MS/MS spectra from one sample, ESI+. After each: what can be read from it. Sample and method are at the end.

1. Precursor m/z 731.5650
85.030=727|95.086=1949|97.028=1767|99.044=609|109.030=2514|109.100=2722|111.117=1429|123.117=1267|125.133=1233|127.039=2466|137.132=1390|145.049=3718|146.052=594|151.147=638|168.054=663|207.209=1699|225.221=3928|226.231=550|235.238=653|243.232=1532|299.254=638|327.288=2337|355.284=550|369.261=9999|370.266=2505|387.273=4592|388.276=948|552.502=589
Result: Best ion formula, uncertain: C41H79O10+. RT = 10.5 min.
Assigned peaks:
  355.284: C21H39O4+
  327.288: C20H39O3+
  243.232: C15H31O2+
  225.221: C15H29O+
  207.209: C15H27+
  151.147: C11H19+
  145.049: C6H9O4+
  137.132: C10H17+
  127.039: C6H7O3+
  125.133: C9H17+
  123.117: C9H15+
  111.117: C8H15+
  109.100: C8H13+
  109.030: C6H5O2+
  99.044: C5H7O2+
  97.028: C5H5O2+
  95.086: C7H11+
  85.030: C4H5O2+

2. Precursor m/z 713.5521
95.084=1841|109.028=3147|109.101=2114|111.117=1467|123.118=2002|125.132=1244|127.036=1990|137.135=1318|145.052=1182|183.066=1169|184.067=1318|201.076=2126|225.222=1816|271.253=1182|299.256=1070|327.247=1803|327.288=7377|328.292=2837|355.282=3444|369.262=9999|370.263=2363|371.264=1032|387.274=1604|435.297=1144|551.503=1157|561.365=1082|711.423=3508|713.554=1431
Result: Best ion formula, uncertain: C41H77O9+. This ion alone may not settle the call. RT = 10.5 min.
Assigned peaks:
  713.554: precursor
  551.503: C35H67O4+
  435.297: C22H43O8+
  387.274: C21H39O6+
  355.282: C21H39O4+
  327.288: C20H39O3+
  299.256: C18H35O3+
  225.222: C15H29O+
  201.076: C9H13O5+
  183.066: C9H11O4+
  125.132: C9H17+
  123.118: C9H15+
  111.117: C8H15+
  109.101: C8H13+
  109.028: C6H5O2+
  95.084: C7H11+

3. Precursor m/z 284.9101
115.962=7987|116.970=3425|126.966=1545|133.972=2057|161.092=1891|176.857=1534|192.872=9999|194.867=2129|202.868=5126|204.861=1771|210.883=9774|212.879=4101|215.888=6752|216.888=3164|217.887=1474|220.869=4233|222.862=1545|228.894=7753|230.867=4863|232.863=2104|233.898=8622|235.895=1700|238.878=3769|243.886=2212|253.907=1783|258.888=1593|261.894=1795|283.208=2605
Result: Likely inorganic or metal-containing ion. RT = 10.7 min

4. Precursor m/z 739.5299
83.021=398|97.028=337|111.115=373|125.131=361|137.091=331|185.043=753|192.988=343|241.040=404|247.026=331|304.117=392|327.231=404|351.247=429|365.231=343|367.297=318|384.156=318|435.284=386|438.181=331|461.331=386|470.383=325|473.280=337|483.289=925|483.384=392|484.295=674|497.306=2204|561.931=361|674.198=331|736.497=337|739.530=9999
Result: Fragments with one fitting formula: 125.131 C9H17+. No confident formula. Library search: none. RT = 11.0 min

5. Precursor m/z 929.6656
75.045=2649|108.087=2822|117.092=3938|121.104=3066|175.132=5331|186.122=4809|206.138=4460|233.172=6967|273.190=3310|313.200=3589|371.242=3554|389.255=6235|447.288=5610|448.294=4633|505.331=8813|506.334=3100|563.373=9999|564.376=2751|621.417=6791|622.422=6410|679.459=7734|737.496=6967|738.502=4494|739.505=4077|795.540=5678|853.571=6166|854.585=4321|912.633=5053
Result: Mass differences fit NH3 to 912.633. Fragments with one fitting formula: 75.045 C3H7O2+. No confident formula. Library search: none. RT = 11.1 min

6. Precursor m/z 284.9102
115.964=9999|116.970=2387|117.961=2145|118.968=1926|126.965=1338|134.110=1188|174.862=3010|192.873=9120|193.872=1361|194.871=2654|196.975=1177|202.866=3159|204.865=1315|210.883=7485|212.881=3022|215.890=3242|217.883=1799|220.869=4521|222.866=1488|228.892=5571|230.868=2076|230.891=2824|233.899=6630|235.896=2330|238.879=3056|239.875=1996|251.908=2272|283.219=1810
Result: Likely inorganic or metal-containing ion. RT = 11.2 min

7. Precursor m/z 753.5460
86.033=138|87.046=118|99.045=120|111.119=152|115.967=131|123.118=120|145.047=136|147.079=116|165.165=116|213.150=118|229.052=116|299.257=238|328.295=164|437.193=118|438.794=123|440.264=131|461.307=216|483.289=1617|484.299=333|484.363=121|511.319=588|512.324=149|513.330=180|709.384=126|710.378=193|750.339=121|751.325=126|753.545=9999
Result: Fragments with one fitting formula: 165.165 C12H21+, 123.118 C9H15+, 111.119 C8H15+. Candidate ion formulas, none certain: C43H78O8P+ 0.22. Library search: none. RT = 11.3 min

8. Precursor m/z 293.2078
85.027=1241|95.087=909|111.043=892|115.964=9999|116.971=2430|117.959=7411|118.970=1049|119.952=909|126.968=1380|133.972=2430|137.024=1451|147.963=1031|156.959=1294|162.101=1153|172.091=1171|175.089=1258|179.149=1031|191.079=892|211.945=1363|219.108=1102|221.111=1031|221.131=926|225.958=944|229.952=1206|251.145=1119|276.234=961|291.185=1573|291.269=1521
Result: Fragments with one fitting formula: 95.087 C7H11+. No confident formula. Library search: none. RT = 11.4 min

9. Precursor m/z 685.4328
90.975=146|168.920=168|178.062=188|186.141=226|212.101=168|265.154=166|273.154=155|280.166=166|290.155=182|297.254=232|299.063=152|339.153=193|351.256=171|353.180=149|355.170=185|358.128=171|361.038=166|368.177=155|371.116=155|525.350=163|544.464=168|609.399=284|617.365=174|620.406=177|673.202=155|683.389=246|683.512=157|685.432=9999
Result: Best ion formula, uncertain: C42H63NaO4P+. This ion alone may not settle the call. RT = 11.5 min

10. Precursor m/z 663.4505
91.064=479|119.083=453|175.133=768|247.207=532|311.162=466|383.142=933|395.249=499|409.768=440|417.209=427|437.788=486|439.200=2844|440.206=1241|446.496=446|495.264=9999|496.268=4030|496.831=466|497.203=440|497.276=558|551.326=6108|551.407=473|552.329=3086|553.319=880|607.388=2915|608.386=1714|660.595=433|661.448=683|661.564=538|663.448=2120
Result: [M+H]+ of C42H63O4P, probably Tris(2,4-di-tert-butylphenyl)phosphate, CC(C)(C)c1ccc(OP(=O)(Oc2ccc(C(C)(C)C)cc2C(C)(C)C)Oc2ccc(C(C)(C)C)cc2C(C)(C)C)c(C(C)(C)C)c1. Class: Organic phosphoric acids and derivatives. RT = 11.6 min.
Assigned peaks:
  663.448: precursor
  607.388: C38H56O4P+
  551.326: C34H48O4P+
  495.264: C30H40O4P+
  439.200: C26H32O4P+
  383.142: C22H24O4P+
  247.207: C17H27O+
Candidates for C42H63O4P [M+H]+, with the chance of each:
  Tris(2,4-di-tert-butylphenyl)phosphate, CC(C)(C)c1ccc(OP(=O)(Oc2ccc(C(C)(C)C)cc2C(C)(C)C)Oc2ccc(C(C)(C)C)cc2C(C)(C)C)c(C(C)(C)C)c1 (0.81)
  none of these (0.19)

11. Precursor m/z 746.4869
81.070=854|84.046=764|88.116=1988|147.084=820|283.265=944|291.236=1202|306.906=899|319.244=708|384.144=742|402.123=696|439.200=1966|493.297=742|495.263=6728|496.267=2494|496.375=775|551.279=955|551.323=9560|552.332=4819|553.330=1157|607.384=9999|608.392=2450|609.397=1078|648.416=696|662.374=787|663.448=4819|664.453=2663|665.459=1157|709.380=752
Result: Fragments with one fitting formula: 84.046 C4H6NO+. Candidate ion formulas, none certain: C42H68NO10+ 0.19. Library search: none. RT = 11.6 min

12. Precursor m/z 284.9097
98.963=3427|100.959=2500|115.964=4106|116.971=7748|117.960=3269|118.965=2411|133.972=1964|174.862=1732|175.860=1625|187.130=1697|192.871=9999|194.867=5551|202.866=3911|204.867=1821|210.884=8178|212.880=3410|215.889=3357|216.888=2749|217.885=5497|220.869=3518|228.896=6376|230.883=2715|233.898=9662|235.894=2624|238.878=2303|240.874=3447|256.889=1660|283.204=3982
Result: Likely inorganic or metal-containing ion. A better scan would help confirm this. RT = 11.8 min

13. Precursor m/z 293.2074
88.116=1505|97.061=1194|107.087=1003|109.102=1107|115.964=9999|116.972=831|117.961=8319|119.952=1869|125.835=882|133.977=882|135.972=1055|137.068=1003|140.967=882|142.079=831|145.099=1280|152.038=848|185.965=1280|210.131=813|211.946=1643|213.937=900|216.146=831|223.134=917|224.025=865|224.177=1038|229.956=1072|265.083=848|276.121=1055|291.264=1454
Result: Fragments with one fitting formula: 109.102 C8H13+, 107.087 C8H11+. No confident formula. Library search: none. RT = 11.9 min

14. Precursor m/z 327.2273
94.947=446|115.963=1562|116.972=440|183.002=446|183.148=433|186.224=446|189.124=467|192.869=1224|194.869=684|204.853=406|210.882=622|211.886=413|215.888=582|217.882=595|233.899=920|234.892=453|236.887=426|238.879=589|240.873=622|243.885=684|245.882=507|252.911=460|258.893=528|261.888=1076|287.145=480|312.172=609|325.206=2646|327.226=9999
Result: No confident formula. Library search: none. RT = 12.6 min

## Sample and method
Source given for the study: environmental samples
Mass spectrometer: maXis
Preparation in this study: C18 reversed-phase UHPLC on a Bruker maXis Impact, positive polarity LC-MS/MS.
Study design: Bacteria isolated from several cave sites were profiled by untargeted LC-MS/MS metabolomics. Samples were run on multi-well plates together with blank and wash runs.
Material: bacterial isolate
Setting: cave
Title: Cave Bacteria Metabolic Profiling
MassIVE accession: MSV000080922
